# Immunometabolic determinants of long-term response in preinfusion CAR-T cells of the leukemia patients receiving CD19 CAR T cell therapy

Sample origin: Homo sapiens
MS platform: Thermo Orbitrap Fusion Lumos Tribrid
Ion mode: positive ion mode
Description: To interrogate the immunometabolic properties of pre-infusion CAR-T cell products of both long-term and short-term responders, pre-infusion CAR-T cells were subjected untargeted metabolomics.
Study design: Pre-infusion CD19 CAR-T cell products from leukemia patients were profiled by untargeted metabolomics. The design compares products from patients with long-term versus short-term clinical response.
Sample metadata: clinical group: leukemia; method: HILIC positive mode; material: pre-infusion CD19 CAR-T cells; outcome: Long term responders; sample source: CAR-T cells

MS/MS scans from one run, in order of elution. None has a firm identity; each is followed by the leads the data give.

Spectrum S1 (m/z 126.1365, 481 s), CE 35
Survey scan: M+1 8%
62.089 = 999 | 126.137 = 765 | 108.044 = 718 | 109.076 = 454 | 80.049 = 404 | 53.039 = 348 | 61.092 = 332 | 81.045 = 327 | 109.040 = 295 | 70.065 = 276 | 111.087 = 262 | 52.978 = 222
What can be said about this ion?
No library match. No formula scored well.

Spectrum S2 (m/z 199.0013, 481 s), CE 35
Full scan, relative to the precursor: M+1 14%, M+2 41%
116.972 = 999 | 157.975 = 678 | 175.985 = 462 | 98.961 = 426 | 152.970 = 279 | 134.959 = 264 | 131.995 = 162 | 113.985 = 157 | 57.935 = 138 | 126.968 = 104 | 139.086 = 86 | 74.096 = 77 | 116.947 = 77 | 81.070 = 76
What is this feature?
Reads as inorganic or metal-containing ion.

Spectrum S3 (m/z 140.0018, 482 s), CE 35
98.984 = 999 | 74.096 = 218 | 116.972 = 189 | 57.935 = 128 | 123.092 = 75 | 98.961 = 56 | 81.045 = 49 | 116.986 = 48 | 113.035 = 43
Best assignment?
Reads as inorganic or metal-containing ion.

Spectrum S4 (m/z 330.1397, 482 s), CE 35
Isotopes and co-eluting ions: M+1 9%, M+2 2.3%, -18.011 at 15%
97.028 = 999 "C5H5O2+" | 163.060 = 889 "C6H11O5+" | 85.028 = 829 "C4H5O2+" | 91.039 = 786 "C3H7O3+" | 73.028 = 717 "C3H5O2+" | 145.050 = 691 "C6H9O4+" | 127.039 = 618 "C6H7O3+" | 115.039 = 557 "C5H7O3+" | 61.028 = 472 "C2H5O2+" | 241.071 = 432 "C11H13O6+ loss of H11NO4" | 133.050 = 339 "C5H9O4+" | 69.033 = 223 "C4H5O+" | 259.082 = 185 "C11H15O7+ loss of H9NO3" | 223.061 = 109
Best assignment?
Tentatively Glcp-(1<->1)-Xylp, OCC1OC(OC2OCC(O)C(O)C2O)C(O)C(O)C1O or a related isomer (C11H20O10, [M+NH4]+). Likely class: Organooxygen compounds.
Structure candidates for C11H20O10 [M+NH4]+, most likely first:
- Vicianose, OC1COC(OCC2OC(O)C(O)C(O)C2O)C(O)C1O: 14%
- Glcp-(1<->1)-Xylp, OCC1OC(OC2OCC(O)C(O)C2O)C(O)C(O)C1O: 7%
- Galactose-beta-1,4-xylose, OCC1OC(OC2COC(O)C(O)C2O)C(O)C(O)C1O: 7%
- sambubiose, OCC1OC(O)C(OC2OCC(O)C(O)C2O)C(O)C1O: 4%
- beta-Gal-(1->3)-Ara, OCC1OC(OC2C(O)COC(O)C2O)C(O)C(O)C1O: 4%
- none of these: 64%

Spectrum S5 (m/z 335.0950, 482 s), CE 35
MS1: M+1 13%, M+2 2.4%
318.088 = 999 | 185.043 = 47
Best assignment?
Ion formula C11H20NaO10+; adduct and structure open. Another ion of the same compound would help confirm this. Some main peaks are unassigned, so the spectrum may be mixed.

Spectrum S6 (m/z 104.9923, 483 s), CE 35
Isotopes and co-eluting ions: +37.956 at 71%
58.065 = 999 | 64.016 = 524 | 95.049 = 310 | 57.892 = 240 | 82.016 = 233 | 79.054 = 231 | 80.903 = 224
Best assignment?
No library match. No formula scored well.

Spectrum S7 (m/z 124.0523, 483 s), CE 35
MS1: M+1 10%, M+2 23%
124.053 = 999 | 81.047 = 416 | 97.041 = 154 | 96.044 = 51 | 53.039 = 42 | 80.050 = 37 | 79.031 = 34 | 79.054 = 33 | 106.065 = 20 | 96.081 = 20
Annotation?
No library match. No formula scored well. Precursor loses HCN to 97.041, HNCO to 81.047. By mass alone: 96.044 C5H6NO+, 80.050 C5H6N+, 79.054 C6H7+, 53.039 C4H5+.

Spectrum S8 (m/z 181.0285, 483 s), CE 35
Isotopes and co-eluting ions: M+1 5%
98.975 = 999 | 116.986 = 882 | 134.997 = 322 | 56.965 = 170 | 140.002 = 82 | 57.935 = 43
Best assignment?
Reads as inorganic or metal-containing ion.
